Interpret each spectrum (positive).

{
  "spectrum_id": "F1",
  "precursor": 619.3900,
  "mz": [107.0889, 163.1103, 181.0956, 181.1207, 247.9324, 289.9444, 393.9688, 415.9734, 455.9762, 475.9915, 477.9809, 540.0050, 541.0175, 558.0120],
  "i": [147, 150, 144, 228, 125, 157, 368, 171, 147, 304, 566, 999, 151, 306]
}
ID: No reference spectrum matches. Formula: undetermined. It comes off at 9.3 min.

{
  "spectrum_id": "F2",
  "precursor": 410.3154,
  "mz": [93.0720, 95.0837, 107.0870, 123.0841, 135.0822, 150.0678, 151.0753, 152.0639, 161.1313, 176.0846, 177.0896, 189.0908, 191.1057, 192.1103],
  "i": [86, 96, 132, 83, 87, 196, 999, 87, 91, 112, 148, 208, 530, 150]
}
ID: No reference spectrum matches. Formula: undetermined. Fragments with one fitting formula: 161.1313 C12H17+. It comes off at 9.6 min.

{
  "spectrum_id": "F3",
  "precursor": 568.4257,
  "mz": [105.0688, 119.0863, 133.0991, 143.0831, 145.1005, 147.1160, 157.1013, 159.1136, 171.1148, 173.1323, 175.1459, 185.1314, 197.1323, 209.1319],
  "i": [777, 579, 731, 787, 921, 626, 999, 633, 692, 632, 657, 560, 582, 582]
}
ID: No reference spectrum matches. Formula: undetermined. Fragments with one fitting formula: 173.1323 C13H17+, 157.1013 C12H13+, 147.1160 C11H15+, 145.1005 C11H13+, 105.0688 C8H9+. It comes off at 9.5 min.

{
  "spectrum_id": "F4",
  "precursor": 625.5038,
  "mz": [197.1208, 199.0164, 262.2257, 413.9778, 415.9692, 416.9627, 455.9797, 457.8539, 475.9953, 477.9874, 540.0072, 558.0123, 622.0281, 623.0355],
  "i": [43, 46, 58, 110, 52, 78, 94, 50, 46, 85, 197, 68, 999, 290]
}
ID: Ion formula probably C37H69O7+. Another ion of the same compound would help confirm this. Much of the strong signal is not assigned to this ion. It comes off at 8.7 min.

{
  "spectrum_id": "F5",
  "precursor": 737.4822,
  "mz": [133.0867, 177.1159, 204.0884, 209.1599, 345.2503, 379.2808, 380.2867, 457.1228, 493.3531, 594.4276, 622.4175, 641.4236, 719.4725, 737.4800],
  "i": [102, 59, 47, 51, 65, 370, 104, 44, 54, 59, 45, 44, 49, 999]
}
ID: Ion C40H66N4NaO7+, likely [M+Na]+ of C40H66N4O7; structure open. Another ion of the same compound would help confirm this. It comes off at 8.3 min.
Assigned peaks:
204.0884 = C11H12N2O2+•
209.1599 = C7H21N4O3+
719.4725 = C40H64N4NaO6+
737.4800 = precursor

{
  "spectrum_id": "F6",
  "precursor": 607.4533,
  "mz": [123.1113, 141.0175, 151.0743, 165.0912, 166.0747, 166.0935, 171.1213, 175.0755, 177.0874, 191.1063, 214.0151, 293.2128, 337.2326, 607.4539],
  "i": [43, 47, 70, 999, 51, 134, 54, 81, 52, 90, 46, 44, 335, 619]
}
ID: Ion formula probably C34H64NaO7+. It comes off at 7.6 min.
Assigned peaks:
141.0175 = C6H5O4+
151.0743 = C9H11O2+
165.0912 = C10H13O2+
175.0755 = C11H11O2+
177.0874 = C9H14NaO2+
191.1063 = C12H15O2+
337.2326 = C18H34NaO4+
607.4539 = precursor

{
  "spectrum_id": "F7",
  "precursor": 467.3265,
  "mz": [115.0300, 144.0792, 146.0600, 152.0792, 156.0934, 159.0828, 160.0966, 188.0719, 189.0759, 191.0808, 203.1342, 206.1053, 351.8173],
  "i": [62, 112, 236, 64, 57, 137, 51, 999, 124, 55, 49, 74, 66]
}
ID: Composition C29H43N2O3+; not identified further. It comes off at 8.0 min.

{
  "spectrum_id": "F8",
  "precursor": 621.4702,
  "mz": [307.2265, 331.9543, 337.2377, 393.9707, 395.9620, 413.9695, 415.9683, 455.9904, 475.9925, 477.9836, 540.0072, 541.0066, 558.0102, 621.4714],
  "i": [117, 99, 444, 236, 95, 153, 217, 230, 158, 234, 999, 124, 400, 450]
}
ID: Ion formula probably C35H66NaO7+. A better scan would help confirm this. Much of the strong signal is not assigned to this ion. It comes off at 8.4 min.

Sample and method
Source: Mus musculus
Acquired on: maXis
Preparation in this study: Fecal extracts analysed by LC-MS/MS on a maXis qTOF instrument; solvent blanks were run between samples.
Method: maXis qTOF, LC-MS/MS
Material: feces
Treatment: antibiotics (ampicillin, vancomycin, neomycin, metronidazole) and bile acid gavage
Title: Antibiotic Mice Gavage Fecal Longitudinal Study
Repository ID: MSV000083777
